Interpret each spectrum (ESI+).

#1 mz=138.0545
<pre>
109.9409   4.6
95.0670   5.7
94.0654   19.9 C6H8N+ loss of CO2
93.0558   24.6
92.0491   17.0 C6H6N+ loss of CH2O2
82.9359   9.9
81.9383   44.4
80.0473   5.1
79.0406   40.7
78.0333   26.7 C5H4N+ loss of C2H4O2
77.0231   5.2
72.9363   13.1
68.9356   8.0
67.0520   16.4
67.0407   33.2
66.9358   5.5
66.0307   16.1
65.0380   59.2 C5H5+ loss of C2H3NO2
61.9241   7.1
60.9858   24.8
56.9319   10.4
55.9340   100.0
54.0422   4.6
53.0389   34.1 C4H5+ loss of C3H3NO2
52.9475   6.1
52.0302   14.9
51.9390   10.5
51.0216   31.2 C4H3+ loss of C3H5NO2
</pre>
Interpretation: Composition C7H8NO2+; not identified further. Class: Pyridines and derivatives. Elutes at 0.0 min.

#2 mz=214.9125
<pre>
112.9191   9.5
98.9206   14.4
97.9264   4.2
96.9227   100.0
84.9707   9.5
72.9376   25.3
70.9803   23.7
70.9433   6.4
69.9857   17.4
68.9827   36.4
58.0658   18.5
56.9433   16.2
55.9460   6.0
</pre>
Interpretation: Likely inorganic or metal-containing ion. Elutes at 0.2 min.

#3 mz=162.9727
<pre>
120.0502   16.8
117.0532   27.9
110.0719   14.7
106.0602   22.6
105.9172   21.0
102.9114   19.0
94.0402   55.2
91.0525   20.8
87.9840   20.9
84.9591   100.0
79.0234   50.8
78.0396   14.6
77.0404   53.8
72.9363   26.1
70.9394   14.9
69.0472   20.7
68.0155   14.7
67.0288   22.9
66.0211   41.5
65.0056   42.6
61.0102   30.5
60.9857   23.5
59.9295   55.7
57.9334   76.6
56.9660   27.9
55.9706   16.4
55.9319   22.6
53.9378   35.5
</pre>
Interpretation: Likely inorganic or metal-containing ion. A better scan would help confirm this. Elutes at 0.4 min.

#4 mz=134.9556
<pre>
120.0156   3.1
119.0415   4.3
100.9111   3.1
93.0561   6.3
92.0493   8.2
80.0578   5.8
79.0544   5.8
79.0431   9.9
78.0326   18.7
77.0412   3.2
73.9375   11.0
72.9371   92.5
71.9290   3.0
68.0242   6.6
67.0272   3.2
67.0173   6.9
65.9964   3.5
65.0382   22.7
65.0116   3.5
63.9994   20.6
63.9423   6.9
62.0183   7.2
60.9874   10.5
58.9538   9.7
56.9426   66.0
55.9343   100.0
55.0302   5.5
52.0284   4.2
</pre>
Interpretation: Reads as iron adduct ion (FeC2H7OS+). Elutes at 0.4 min.

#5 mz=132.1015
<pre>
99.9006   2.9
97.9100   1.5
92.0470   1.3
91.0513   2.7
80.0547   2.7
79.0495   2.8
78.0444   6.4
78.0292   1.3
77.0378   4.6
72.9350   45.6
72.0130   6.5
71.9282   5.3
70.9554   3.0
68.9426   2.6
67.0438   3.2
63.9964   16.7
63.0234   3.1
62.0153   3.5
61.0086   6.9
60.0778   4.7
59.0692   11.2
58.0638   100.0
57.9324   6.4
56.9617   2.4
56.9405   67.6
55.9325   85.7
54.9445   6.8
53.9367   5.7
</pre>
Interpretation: Ion C6H14NO2+, likely [M+H]+ of C6H13NO2; structure open. Some main peaks are unassigned, so the spectrum may be mixed. Elutes at 0.5 min.

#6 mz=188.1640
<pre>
174.0825   4.3
132.0781   3.5
105.0659   8.2
102.0643   9.0
85.0291   3.8
83.0451   6.6
79.0576   3.2
72.0801   5.0 C4H10N+
62.9891   3.0
60.0796   11.1 C3H10N+
60.0513   2.0
59.0727   5.7
59.0494   31.6 C3H7O+
58.0622   4.4
57.0321   27.5 C3H5O+
56.0561   4.7
55.9346   6.3
55.0533   100.0 C4H7+
</pre>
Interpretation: Ion C10H22NO2+, likely [M]+ of C10H22NO2; structure open. A better scan would help confirm this. Elutes at 0.6 min.
Structure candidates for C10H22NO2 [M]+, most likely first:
  CCOC(=O)CCCC[N+](C)(C)C (in silico), p=0.17
  something else, p=0.83

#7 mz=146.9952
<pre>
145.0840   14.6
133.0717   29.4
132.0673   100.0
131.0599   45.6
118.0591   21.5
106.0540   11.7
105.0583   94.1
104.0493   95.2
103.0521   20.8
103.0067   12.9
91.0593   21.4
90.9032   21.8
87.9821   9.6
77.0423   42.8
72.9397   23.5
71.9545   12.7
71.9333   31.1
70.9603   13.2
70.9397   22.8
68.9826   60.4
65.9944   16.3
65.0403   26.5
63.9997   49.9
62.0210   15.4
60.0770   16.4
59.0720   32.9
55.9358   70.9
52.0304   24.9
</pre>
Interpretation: Likely inorganic or metal-containing ion. A better scan would help confirm this. Elutes at 0.6 min.

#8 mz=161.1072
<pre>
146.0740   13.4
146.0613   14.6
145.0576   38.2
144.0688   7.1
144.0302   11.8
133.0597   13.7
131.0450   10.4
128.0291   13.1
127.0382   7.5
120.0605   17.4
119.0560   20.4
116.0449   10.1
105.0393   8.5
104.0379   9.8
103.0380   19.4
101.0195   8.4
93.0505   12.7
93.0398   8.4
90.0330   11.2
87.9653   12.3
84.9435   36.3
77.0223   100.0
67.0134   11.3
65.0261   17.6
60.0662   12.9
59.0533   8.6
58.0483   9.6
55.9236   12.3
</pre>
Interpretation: Composition C10H13N2+; not identified further. A better scan would help confirm this. Some main peaks are unassigned, so the spectrum may be mixed. Elutes at 0.9 min.

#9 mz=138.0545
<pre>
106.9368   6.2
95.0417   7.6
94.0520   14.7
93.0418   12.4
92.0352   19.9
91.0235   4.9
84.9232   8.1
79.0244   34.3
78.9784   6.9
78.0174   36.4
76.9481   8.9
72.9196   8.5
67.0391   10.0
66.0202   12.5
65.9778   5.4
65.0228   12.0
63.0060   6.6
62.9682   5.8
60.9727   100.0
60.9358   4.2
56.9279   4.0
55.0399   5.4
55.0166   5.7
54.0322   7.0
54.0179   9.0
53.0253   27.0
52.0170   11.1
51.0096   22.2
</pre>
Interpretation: Best ion formula, uncertain: C7H8NO2+. Some main peaks are unassigned, so the spectrum may be mixed. Elutes at 0.9 min.

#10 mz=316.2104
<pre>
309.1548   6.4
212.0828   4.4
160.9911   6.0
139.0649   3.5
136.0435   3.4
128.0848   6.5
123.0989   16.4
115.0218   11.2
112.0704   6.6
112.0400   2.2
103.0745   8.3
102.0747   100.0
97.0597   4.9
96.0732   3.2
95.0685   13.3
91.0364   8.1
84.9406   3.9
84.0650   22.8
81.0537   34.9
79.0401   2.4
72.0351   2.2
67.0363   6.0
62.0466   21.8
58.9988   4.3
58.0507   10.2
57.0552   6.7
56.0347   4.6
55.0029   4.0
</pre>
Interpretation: Best ion formula, uncertain: C16H30NO5+. A better scan would help confirm this. Elutes at 0.9 min.

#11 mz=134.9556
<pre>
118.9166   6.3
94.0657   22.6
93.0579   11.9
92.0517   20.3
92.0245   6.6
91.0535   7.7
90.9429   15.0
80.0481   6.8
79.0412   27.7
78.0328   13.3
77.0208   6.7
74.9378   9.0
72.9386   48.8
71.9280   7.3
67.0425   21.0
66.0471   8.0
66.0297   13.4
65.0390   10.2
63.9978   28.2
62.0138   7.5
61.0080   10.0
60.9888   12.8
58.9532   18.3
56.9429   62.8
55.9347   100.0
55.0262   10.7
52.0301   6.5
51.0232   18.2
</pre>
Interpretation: Reads as iron adduct ion (FeC2H7OS+). Elutes at 1.0 min.

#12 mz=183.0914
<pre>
183.0906   12.0 C12H11N2+ (precursor)
181.0700   5.2
168.0659   14.5
167.0594   2.9
166.0663   3.9
156.0708   1.6
155.0687   5.3
154.0644   4.2 C11H8N+ loss of CH3N
143.0756   2.2
142.0616   11.4
141.0558   8.6
140.0480   9.0 C10H6N+ loss of C2H5N
138.9077   2.9
130.0593   2.7
129.0676   3.5
128.0595   2.0
128.0438   2.5
116.0551   18.2
115.0536   100.0 C9H7+ loss of C3H4N2
98.0802   2.0
91.0570   2.4
90.0398   1.6
88.9049   1.9
77.0377   2.2
69.0421   1.8
68.0482   2.2
65.0391   2.3
53.0400   1.9
</pre>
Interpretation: Likely Harman, Cc1nccc2c1[nH]c1ccccc12 (C12H10N2, [M+H]+). Elutes at 1.1 min.
Structure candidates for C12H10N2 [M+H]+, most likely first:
  Harman, Cc1nccc2c1[nH]c1ccccc12, p=0.79
  something else, p=0.21

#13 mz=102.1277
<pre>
89.0388   7.5
88.9246   8.6
77.0381   16.7
74.9198   12.5
63.9966   18.3
62.0163   7.6
60.0794   29.6 C3H10N+ loss of C3H6
58.0652   100.0 C3H8N+ loss of C3H8
51.0230   15.5
</pre>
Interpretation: Ion C6H16N+, likely [M+H]+ of C6H15N; structure open. Class: Organonitrogen compounds. Elutes at 1.2 min.
Structure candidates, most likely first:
  Triethylamine, CCN(CC)CC as [M+H]+, p=0.40
  trimethyl(propyl)azanium, CCC[N+](C)(C)C as [M]+, p=0.22
  N,N-dimethylbutylamine, CCCCN(C)C as [M+H]+, p=0.05
  diethyl(dimethyl)azanium, CC[N+](C)(C)CC as [M]+, p=0.04
  something else, p=0.29

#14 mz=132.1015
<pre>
116.0642   1.4
93.0570   2.2
91.0531   3.7
90.9018   2.9
90.0431   1.6
87.9070   3.9
77.0421   6.9
72.9378   7.7
71.9295   2.1
69.9479   2.4
64.0005   1.5
63.0195   1.1
60.0800   1.4
59.0733   10.7
58.0652   100.0 C3H8N+ loss of C3H6O2
57.0679   1.7
57.0548   2.1
56.9661   2.8
56.9421   19.3
56.0512   4.6
55.9332   22.5
55.0537   2.2
53.9385   3.1
</pre>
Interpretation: Ion C6H14NO2+, likely [M+H]+ of C6H13NO2; structure open. Class: Carboxylic acids and derivatives. Elutes at 1.3 min.

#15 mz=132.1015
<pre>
104.1013   3.6
92.0518   1.7
91.0525   2.8
78.0430   6.1
73.0250   1.9
72.9366   13.8
71.9265   1.6
70.9418   2.1
65.0358   2.7
65.0166   1.7
64.9244   4.0
63.9946   3.8
63.0236   2.3
59.0717   7.2
58.0649   100.0 C3H8N+ loss of C3H6O2
56.9409   11.0
55.9335   22.6
54.0268   7.0
53.9377   1.3
51.0231   3.3
</pre>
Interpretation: Ion C6H14NO2+, likely [M+H]+ of C6H13NO2; structure open. Class: Carboxylic acids and derivatives. Elutes at 1.7 min.

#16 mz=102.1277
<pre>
87.9262   10.4
77.0386   17.2
74.1002   14.1
72.0712   8.9
60.0819   6.9 C3H10N+ loss of C3H6
58.0651   100.0 C3H8N+ loss of C3H8
56.0486   2.8
51.0240   37.2
50.0153   20.5
</pre>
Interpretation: Likely Triethylamine, CCN(CC)CC (C6H15N, [M+H]+). Class: Organonitrogen compounds. Elutes at 1.8 min.
Structure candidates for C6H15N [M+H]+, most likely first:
  Triethylamine, CCN(CC)CC, p=0.74
  something else, p=0.26

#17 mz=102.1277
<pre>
77.0383   10.7
58.2941   2.5
58.0649   100.0 C3H8N+ loss of C3H8
51.0234   10.2
</pre>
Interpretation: Ion C6H16N+, likely [M+H]+ of C6H15N; structure open. Class: Organonitrogen compounds. Elutes at 1.8 min.
Structure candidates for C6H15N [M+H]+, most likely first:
  Triethylamine, CCN(CC)CC, p=0.37
  1,3-Dimethylbutylamine, CC(C)CC(C)N, p=0.09
  4-methylpentan-1-amine, CC(C)CCCN, p=0.08
  something else, p=0.46

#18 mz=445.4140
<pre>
351.0597   1.9
308.0997   1.7
292.2716   2.3
292.2318   1.7
288.2671   1.5
275.2519   2.0
220.2020   5.4
209.0903   2.6
147.1156   2.0
141.1482   5.0
140.1429   47.2 C9H18N+
133.1031   2.3
121.1005   3.0
120.0769   2.0
118.0833   2.1
115.0346   1.8
109.0988   4.2
107.0858   2.7
100.0754   1.9
86.1016   2.2
85.0842   2.3
84.0810   10.7 C5H10N+
81.0655   1.6
73.0847   9.2
72.0810   100.0 C4H10N+
71.0683   4.3
70.0688   22.1
69.0697   62.5 C5H9+
</pre>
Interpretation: [M+H]+ of C29H52N2O; best candidate, uncertain: CC(C)=CCNCCCCN(CC=C(C)C)CC1C(C)=CCC2C(C)(C)C(O)CCC12C. Elutes at 1.9 min.
Structure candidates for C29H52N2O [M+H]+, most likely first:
  CC(C)=CCNCCCCN(CC=C(C)C)CC1C(C)=CCC2C(C)(C)C(O)CCC12C, p=0.63
  something else, p=0.37

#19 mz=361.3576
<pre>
298.7800   1.8
264.0135   2.3
194.1050   2.6
149.1355   4.2
140.1428   8.7 C9H18N+
139.1284   2.0
138.1270   2.0
129.0719   1.8
123.1190   1.9
121.1008   4.0
109.0993   6.2
107.0830   4.8
97.1024   3.1
95.0866   8.3 C7H11+
93.0710   3.6
91.0544   3.0
90.0541   3.5
86.0905   1.8
85.0884   2.0
84.0811   38.6 C5H10N+
81.0704   5.7 C6H9+
79.0532   2.2
72.0814   100.0 C4H10N+
70.0721   3.6
70.0639   6.6 C4H8N+
69.0704   77.6 C5H9+
67.0575   3.8
55.0568   1.6
</pre>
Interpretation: Ion C24H45N2+, likely [M+H]+ of C24H44N2; structure open. Elutes at 2.1 min.

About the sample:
Species named by the depositors: Marine sponges, algae and tunicates
Study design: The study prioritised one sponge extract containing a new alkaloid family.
Sample: extract: n-BuOH partition of EtOH extract; method: UPLC-QTOF MS/MS, Agilent 6545; material: marine sponge n-BuOH extract
Study: Marine Specimens Lab
